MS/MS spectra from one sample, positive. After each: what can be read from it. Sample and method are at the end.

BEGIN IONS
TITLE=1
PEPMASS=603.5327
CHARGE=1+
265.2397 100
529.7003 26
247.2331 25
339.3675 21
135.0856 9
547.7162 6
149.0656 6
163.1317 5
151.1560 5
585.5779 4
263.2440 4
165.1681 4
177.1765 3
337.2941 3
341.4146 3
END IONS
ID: Ion formula C39H71O4+; adduct and structure open. A better scan would help confirm this. Much of the strong signal is not assigned to this ion. Retention time: 67.3 min.

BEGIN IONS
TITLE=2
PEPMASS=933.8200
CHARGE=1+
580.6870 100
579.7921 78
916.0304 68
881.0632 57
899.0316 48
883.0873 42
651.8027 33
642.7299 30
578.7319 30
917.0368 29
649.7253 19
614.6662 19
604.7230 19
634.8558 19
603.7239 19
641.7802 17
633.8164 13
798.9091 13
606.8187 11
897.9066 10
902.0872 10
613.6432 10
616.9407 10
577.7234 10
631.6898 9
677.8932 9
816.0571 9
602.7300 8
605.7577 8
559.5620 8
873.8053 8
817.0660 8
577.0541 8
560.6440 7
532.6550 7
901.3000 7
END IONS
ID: Best ion formula, uncertain: C57H109N2O7+. This ion alone may not settle the call. Retention time: 67.2 min.

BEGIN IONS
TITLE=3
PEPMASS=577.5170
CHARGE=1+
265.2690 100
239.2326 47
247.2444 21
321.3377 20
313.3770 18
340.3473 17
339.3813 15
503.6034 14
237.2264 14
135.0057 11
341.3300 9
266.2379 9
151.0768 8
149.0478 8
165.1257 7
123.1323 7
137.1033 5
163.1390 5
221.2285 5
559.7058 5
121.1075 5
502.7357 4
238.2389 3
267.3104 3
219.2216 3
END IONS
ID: Ion formula C37H69O4+; adduct and structure open. A better scan would help confirm this. Much of the strong signal is not assigned to this ion. Retention time: 67.1 min.

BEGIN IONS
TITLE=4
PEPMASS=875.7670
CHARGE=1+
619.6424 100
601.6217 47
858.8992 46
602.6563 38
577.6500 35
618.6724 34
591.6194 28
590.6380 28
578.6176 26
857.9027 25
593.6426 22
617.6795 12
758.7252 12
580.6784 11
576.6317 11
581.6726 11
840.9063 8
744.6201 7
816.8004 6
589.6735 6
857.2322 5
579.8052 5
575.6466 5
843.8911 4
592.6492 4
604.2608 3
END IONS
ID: Best ion formula, uncertain: C55H103O7+. This ion alone may not settle the call. Retention time: 66.9 min.

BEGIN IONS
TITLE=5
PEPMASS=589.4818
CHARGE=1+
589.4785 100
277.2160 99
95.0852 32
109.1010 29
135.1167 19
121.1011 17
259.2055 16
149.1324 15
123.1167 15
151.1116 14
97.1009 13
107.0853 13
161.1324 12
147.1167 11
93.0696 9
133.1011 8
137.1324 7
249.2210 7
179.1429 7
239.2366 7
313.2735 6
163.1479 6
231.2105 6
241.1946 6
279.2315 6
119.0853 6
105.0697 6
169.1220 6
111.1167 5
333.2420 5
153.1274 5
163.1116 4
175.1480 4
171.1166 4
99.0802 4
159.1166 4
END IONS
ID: Fragment formulas: 277.2160 C18H29O2+, 259.2055 C18H27O+, 135.1167 C10H15+, 121.1011 C9H13+, 109.1010 C8H13+, 95.0852 C7H11+. Best ion formula, uncertain: C37H65O5+. Retention time: 67.1 min.

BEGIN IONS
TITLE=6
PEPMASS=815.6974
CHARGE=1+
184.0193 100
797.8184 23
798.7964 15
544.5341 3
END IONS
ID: Best ion formula, uncertain: C47H96N2O6P+. This ion alone may not settle the call. Retention time: 67.1 min.

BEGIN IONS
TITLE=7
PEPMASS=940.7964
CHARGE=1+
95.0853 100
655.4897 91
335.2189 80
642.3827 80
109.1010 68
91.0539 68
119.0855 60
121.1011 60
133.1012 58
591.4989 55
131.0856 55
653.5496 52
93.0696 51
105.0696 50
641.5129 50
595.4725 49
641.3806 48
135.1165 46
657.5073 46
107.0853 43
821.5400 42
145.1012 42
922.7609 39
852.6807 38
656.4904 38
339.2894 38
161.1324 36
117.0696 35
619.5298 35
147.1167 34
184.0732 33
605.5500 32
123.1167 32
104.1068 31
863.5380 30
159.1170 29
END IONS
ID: By mass alone: 133.1012 C10H13+, 131.0856 C10H11+, 121.1011 C9H13+, 119.0855 C9H11+, 109.1010 C8H13+, 95.0853 C7H11+, 93.0696 C7H9+, 91.0539 C7H7+. Commonly read as 91.0539 (benzyl or tropylium), though other structures fit. No confident formula. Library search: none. Retention time: 67.4 min.

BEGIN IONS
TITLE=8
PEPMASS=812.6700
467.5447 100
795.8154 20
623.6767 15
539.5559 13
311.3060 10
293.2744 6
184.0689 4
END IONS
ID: Best ion formula, uncertain: C51H90NO6+. A better scan would help confirm this. Retention time: 67.2 min.

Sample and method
Source: Papio anubis
Instrument: LTQ Orbitrap Velos (Thermo Scientific)
Study design: Study of how moderate maternal nutrient restriction causing intrauterine growth restriction affects fetal baboon cardiac tissue. Lipidomics of fetal heart tissue was done, with fetuses from control-fed or 70% diet-restricted mothers.
Sample: material: fetal cardiac tissue
Study: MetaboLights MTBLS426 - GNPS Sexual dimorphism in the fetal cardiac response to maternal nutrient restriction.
